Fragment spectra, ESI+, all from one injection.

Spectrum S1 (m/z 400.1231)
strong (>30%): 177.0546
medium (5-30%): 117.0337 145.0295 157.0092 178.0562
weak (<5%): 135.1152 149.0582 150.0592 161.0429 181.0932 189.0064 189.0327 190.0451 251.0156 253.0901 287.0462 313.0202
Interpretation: Likely formula C17H18O10 ([M+NH4]+, ion C17H22NO10+). Elutes at 3.1 min.
Chance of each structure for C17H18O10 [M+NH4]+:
0.12 COC(=O)C(O)C1OC(=O)C(O)C1OC(=O)C=Cc1ccc(O)c(OC)c1
0.04 COC(=O)C(CC(=O)O)C(OC(=O)C=Cc1ccc(O)c(OC)c1)C(=O)O (in silico)
0.84 something else
Annotated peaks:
117.0337 C8H5O+
161.0429 C6H9O5+
177.0546 C10H9O3+

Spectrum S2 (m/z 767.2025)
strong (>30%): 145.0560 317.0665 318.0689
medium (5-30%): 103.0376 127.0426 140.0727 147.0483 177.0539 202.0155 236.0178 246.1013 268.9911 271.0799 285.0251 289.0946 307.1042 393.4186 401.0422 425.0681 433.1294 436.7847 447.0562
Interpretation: Tentative composition C34H39O20+. Elutes at 3.2 min.
Annotated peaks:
103.0376 C4H7O3+
177.0539 C10H9O3+
271.0799 C12H15O7+
285.0251 C11H9O9+
317.0665 C16H13O7+
425.0681 C18H17O12+
447.0562 C20H15O12+

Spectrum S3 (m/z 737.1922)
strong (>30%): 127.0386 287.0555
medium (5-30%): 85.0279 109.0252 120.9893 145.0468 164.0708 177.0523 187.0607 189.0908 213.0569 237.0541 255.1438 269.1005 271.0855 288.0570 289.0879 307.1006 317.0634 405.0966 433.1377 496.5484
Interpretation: Tentative composition C33H37O19+. Elutes at 3.2 min.
Annotated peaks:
85.0279 C4H5O2+
127.0386 C6H7O3+
187.0607 C8H11O5+
189.0908 C12H13O2+
237.0541 C15H9O3+
255.1438 C10H23O7+
269.1005 C13H17O6+
287.0555 C15H11O6+
307.1006 C12H19O9+
317.0634 C16H13O7+
405.0966 C23H17O7+

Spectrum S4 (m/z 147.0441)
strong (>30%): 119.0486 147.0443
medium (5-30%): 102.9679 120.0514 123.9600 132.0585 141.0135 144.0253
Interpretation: Composition C9H7O2+; not identified further. Elutes at 3.2 min.

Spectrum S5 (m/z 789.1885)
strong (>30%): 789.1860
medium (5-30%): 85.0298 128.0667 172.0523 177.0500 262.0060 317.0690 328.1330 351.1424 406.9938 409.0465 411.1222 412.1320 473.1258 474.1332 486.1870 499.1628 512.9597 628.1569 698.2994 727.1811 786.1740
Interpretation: Likely formula C34H38O20 ([M+Na]+, ion C34H38NaO20+). Another ion of the same compound would help confirm this. Elutes at 3.3 min.
Annotated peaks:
317.0690 C9H17O12+
727.1811 C33H36NaO17+ loss of CH2O3
789.1860 C34H38NaO20+ (precursor)

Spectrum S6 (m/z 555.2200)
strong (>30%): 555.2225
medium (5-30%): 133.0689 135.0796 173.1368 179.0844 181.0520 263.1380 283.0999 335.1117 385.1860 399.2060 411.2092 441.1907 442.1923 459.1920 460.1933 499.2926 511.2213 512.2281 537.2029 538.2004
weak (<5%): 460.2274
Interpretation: Tentative composition C28H36NaO10+. A better scan would help confirm this. Elutes at 3.5 min.

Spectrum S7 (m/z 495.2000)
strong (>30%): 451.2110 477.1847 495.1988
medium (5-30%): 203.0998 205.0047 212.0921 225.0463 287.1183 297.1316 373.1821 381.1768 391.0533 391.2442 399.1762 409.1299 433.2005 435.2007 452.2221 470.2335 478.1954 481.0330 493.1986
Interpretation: Tentative composition C26H32NaO8+. A better scan would help confirm this. Elutes at 3.8 min.

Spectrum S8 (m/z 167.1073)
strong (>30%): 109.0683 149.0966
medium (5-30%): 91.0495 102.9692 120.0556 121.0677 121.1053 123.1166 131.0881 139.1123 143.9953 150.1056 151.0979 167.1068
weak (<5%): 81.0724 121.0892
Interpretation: Likely formula C10H14O2 ([M+H]+, ion C10H15O2+). Elutes at 3.8 min.
Chance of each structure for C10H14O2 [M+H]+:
0.05 4-hydroxy-1,6a-dimethyl-1,4,5,6-tetrahydropentalen-2-one, CC1C(=O)C=C2C(O)CCC21C
0.04 5-[(E)-but-2-en-2-yl]-2,2-dimethylfuran-3-one, CC=C(C)C1=CC(=O)C(C)(C)O1
0.03 2-(2-ethenyl-2-methyl-3H-furan-5-yl)propanal, C=CC1(C)CC=C(C(C)C=O)O1
0.88 something else
Annotated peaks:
123.1166 C9H15+ loss of CO2
139.1123 C9H15O+ loss of CO
149.0966 C10H13O+ loss of H2O
167.1068 C10H15O2+ (precursor)

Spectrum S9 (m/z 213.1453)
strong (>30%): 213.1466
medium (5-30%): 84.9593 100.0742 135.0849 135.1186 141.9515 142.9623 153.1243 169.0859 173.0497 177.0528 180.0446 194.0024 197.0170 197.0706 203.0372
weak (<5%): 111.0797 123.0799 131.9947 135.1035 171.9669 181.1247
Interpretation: Composition C10H22NaO3+; not identified further. Another ion of the same compound would help confirm this. Elutes at 3.9 min.

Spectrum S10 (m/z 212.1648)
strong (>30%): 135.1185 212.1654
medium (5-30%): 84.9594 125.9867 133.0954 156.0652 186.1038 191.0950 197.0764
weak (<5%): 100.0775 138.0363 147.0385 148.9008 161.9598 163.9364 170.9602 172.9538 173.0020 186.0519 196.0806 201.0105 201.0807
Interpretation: Tentative composition C12H22NO2+. Elutes at 4.0 min.

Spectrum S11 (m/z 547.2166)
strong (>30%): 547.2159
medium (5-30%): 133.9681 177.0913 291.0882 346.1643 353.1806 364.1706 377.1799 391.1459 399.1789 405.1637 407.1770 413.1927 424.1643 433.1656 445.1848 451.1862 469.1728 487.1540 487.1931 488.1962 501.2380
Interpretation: Tentative composition C28H35O11+. A better scan would help confirm this. Elutes at 4.1 min.

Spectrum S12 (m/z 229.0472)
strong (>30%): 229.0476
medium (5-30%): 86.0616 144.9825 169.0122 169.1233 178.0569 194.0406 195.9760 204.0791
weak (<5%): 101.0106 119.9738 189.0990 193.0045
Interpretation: Composition C11H10NaO4+; not identified further. Another ion of the same compound would help confirm this. Elutes at 4.1 min.

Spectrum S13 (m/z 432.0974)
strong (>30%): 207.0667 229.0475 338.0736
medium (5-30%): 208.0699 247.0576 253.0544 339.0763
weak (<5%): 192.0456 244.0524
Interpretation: No formula scored well. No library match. Elutes at 4.2 min.

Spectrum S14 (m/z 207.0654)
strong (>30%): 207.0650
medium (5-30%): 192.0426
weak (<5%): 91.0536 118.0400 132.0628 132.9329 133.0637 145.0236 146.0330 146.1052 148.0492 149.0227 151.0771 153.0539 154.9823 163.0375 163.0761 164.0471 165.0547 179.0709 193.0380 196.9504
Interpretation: Likely Citropten, COc1cc(OC)c2ccc(=O)oc2c1 (C11H10O4, [M+H]+). Class: Coumarins and derivatives. Elutes at 4.2 min.
Chance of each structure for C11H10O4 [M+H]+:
0.75 Citropten, COc1cc(OC)c2ccc(=O)oc2c1
0.25 something else
Annotated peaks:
91.0536 C7H7+
133.0637 C9H9O+ loss of C2H2O3
149.0227 C8H5O3+ loss of C3H6O
153.0539 C8H9O3+ loss of C3H2O
163.0375 C9H7O3+ loss of C2H4O
163.0761 C10H11O2+ loss of CO2
165.0547 C9H9O3+ loss of C2H2O
179.0709 C10H11O3+ loss of CO
207.0650 C11H11O4+ (precursor)

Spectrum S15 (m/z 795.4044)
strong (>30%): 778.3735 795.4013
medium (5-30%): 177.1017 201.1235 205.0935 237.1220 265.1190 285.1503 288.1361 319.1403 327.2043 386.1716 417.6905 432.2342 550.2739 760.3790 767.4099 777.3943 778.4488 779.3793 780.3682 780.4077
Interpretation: Neutral losses: NH3 to 778.3735, H2O to 777.3943, CO to 767.4099. No formula scored well. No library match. Elutes at 4.2 min.

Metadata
Organism: Citrus medica
Mass spectrometer: maXis 4G
Strain: Citron
Extract: ethanol
Material: leaf
Dataset: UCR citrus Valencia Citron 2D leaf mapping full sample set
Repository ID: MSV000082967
